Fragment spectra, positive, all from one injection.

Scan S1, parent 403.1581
133.1024	8
173.0952	10	C12H13O+
227.1257	100	C10H20NaO4+
228.1275	8
255.0903	10
261.1018	11
271.1339	6
281.0682	7
289.1451	9
403.1580	8	C16H28NaO10+ precursor
Interpretation: Ion formula probably C16H28NaO10+. A better scan would help confirm this. RT = 194 s

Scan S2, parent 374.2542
107.0855	10	C8H11+
109.1020	11	C8H13+
127.1122	15	C8H15O+
135.1170	54	C10H15+
136.1199	9
144.1024	18	C7H14NO2+
153.1272	34	C10H17O+
171.1378	25	C10H19O2+
297.1703	14	C16H25O5+
374.2548	100	C19H36NO6+ precursor
Interpretation: C19H36NO6+; most likely C19H35NO6 as [M+H]+. No structure assigned. RT = 223 s.
Possible structures for C19H35NO6 [M+H]+ (probability): CCCCCC(O)C1CCC(CC(=O)OC(CC(=O)[O-])C[N+](C)(C)C)O1 (in silico), p=0.12; none of these, p=0.88

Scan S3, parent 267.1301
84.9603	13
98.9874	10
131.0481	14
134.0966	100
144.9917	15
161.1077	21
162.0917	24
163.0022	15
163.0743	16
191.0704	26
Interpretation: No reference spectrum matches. No formula scored well. RT = 197 s

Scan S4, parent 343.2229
85.0291	50	C4H5O2+
112.1117	6	C7H14N+
140.1076	11	C8H14NO+
144.1019	34	C7H14NO2+
200.1267	8
227.0602	5
245.0700	11
263.0797	11
284.1493	6	C14H22NO5+
343.2225	100	C17H31N2O5+ precursor
Interpretation: C17H31N2O5+; most likely C17H30N2O5 as [M+H]+. No structure assigned. RT = 212 s

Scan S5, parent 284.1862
85.0288	100	C4H5O2+
93.0698	5	C7H9+
95.0864	22	C7H11+
123.0817	6
144.1001	12
197.0789	7
199.0643	6
217.0761	9
225.1124	14	C12H17O4+
284.1844	13	C15H26NO4+ precursor
Interpretation: Ion formula C15H26NO4+; adduct and structure open. A better scan would help confirm this. RT = 194 s

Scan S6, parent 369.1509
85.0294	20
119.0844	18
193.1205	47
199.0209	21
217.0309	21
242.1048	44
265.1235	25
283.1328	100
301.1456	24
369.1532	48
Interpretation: Ion formula C16H26NaO8+; adduct and structure open. A better scan would help confirm this. RT = 208 s

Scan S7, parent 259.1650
84.0447	48	C4H6NO+
95.0855	20	C7H11+
102.0553	7	C4H8NO2+
119.0855	7	C9H11+
129.0668	9	C5H9N2O2+
130.0501	100	C5H8NO3+
130.1235	8	C7H16NO+
147.0764	22	C5H11N2O3+
198.9955	24
234.9527	19
Interpretation: [M+H]+ of C12H22N2O4; probably Gln-C7:0, CCCCCCC(=O)NC(CCC(N)=O)C(=O)O or a near isomer. Class: Carboxylic acids and derivatives. RT = 195 s.
Possible structures for C12H22N2O4 [M+H]+ (probability): Gln-C7:0, CCCCCCC(=O)NC(CCC(N)=O)C(=O)O, p=0.19; 4-methylhexanoylglutamine, CCC(C)CCC(=O)NC(CCC(N)=O)C(=O)O, p=0.14; CC(C)CCCC(=O)NC(CCC(N)=O)C(=O)O (in silico), p=0.05; none of these, p=0.62

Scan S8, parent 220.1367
79.0550	25	C6H7+
81.0703	30	C6H9+
83.0485	14	C5H7O+
83.0859	53	C6H11+
97.1020	100	C7H13+
107.0856	34	C8H11+
115.0576	19	C6H11S+
125.0963	62	C8H13O+
143.1075	25	C8H15O2+
203.1101	16	C10H19O2S+
Interpretation: Ion formula probably C10H22NO2S+. The call may need more than this one scan. RT = 211 s

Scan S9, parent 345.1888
151.0772	6
163.0768	9
213.0749	5
239.0610	11
257.0715	14
259.0891	5
273.1670	100	C12H26NaO5+
274.1733	14
275.0800	12
345.1905	88	C15H30NaO7+ precursor
Interpretation: C15H30NaO7+; most likely C15H30O7 as [M+Na]+. No structure assigned. A better scan would help confirm this. RT = 228 s.
Possible structures for C15H30O7 [M+Na]+ (probability): CC(O)COC(C)COC(C)COC(C)COCCC(=O)O, p=0.20; CC(O)COC(C)COC(C)COC(C)COC(C)C(=O)O (in silico), p=0.11; CCCCOCCOCCOCCOCCOCCC(=O)O, p=0.06; none of these, p=0.63

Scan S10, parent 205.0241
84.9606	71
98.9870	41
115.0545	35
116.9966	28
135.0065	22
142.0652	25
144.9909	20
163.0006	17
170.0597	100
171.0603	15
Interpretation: Reads as calcium adduct ion (CaC3H9N4O4+). RT = 202 s

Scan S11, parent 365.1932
84.0818	60
95.0864	22	C7H11+
123.0807	100	C8H11O+
130.0866	42	C6H12NO2+
147.1119	19	C6H15N2O2+
171.0837	48	C9H15OS+
219.0863	42	C10H19OS2+
254.1579	31	C14H24NOS+
317.1904	28	C15H29N2O3S+
365.1936	13	C16H33N2O3S2+ precursor
Interpretation: C16H33N2O3S2+; most likely C16H32N2O3S2 as [M+H]+. No structure assigned. Class: Carboxylic acids and derivatives. RT = 226 s.
Possible structures for C16H32N2O3S2 [M+H]+ (probability): CSCCC(CCCCC(=O)NCCCCC(N)C(=O)O)SC (in silico), p=0.18; none of these, p=0.82

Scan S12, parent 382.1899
83.0854	7	C6H11+
97.1021	26	C7H13+
107.0867	5
125.0963	79	C8H13O+
143.1068	27	C8H15O2+
203.1096	100	C10H19O2S+
204.1132	11
205.1070	5	C9H17O5+
346.1704	8
364.1776	18	C16H30NO6S+
Interpretation: Ion formula probably C16H32NO7S+. RT = 209 s

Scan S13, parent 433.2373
85.0288	37	C4H5O2+
123.1173	12	C9H15+
130.0859	24	C6H12NO2+
144.1013	29	C7H14NO2+
151.1110	22	C10H15O+
169.1217	18	C10H17O2+
253.1434	60	C14H21O4+
254.1482	11
256.1560	15
433.2377	100	C20H37N2O6S+ precursor
Interpretation: C20H37N2O6S+; most likely C20H36N2O6S as [M+H]+. No structure assigned. RT = 197 s.
Possible structures for C20H36N2O6S [M+H]+ (probability): CCCCCC=CC(CC(=O)OC(CC(=O)[O-])C[N+](C)(C)C)SCC(N)C(=O)O (in silico), p=0.14; CCCCCC=CC(CC(=O)OC(CCC(=O)[O-])[N+](C)(C)C)SCC(N)C(=O)O (in silico), p=0.03; none of these, p=0.83

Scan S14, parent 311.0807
92.0497	22	C6H6N+ from *c1ccc(N)cc1
108.0443	40	C6H6NO+
154.0613	13	C6H8N3O2+ from *Nc1cc(OC)nc(OC)n1
155.0687	9
156.0110	40	C6H6NO2S+ from *S(=O)(=O)c1ccc(N)cc1
156.0765	100	C6H10N3O2+ from *Nc1cc(OC)nc(OC)n1
173.0580	9
218.0225	8	C6H8N3O4S+ from *S(=O)(=O)Nc1cc(OC)nc(OC)n1
245.1026	13	C12H13N4O2+
311.0803	19	C12H15N4O4S+ precursor
Interpretation: Likely Sulfadimethoxine, COc1cc(NS(=O)(=O)c2ccc(N)cc2)nc(OC)n1 (C12H14N4O4S, [M+H]+). Class: Benzene and substituted derivatives. RT = 229 s.
Possible structures for C12H14N4O4S [M+H]+ (probability): Sulfadimethoxine, COc1cc(NS(=O)(=O)c2ccc(N)cc2)nc(OC)n1, p=0.79; sulphamoprine, COc1cc(OC)nc(NS(=O)(=O)c2ccc(N)cc2)n1, p=0.09; Sulfadoxine, COc1ncnc(NS(=O)(=O)c2ccc(N)cc2)c1OC, p=0.05; none of these, p=0.07

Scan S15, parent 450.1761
123.0446	9	C7H7O2+
161.0586	4
189.0548	37	C11H9O3+
203.1779	4
221.1516	5
274.1442	84	C16H20NO3+
275.1482	12
276.1596	100	C16H22NO3+
277.1645	19
450.1757	9	C22H28NO9+ precursor
Interpretation: C22H28NO9+; most likely C22H27NO9 as [M+H]+. No structure assigned. RT = 227 s.
Possible structures for C22H27NO9 [M+H]+ (probability): O=C(O)C1OC(Oc2cc(C=CC=CC(=O)N3CCCCC3)ccc2O)C(O)C(O)C1O, p=0.28; O=C(O)C1OC(Oc2ccc(C=CC=CC(=O)N3CCCCC3)cc2O)C(O)C(O)C1O (in silico), p=0.09; none of these, p=0.63

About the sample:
Sample origin: Homo sapiens
Mass spectrometer: impact
Clinical group: type 1 diabetes
Method: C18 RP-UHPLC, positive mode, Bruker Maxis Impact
Material: Urine
Title: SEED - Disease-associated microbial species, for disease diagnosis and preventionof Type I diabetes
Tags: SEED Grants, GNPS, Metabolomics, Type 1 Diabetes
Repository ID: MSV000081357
